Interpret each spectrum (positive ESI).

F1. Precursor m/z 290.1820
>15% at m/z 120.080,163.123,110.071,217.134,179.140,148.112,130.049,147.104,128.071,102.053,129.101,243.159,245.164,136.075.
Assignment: Fragments with one fitting formula: 102.053 C4H8NO2+. RT = 3.3 min

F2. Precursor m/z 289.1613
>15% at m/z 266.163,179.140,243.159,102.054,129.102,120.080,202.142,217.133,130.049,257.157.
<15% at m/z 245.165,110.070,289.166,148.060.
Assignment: Fragments with one fitting formula: 102.054 C4H8NO2+. RT = 3.4 min

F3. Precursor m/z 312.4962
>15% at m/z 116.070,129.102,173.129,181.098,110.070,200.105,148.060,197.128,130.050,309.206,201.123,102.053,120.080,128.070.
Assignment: Fragments with one fitting formula: 102.053 C4H8NO2+. RT = 3.6 min

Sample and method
Sample origin: Photorhabdus or Xenorhabdus
MS platform: impact
Study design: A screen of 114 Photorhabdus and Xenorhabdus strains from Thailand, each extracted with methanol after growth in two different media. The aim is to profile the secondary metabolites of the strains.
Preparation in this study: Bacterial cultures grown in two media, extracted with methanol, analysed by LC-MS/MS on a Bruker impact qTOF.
Material: bacterial culture extract
Method: Bruker impact qTOF LC-MS/MS
Extract: methanol
Data set: PhotoXeno Thai screen
Tags: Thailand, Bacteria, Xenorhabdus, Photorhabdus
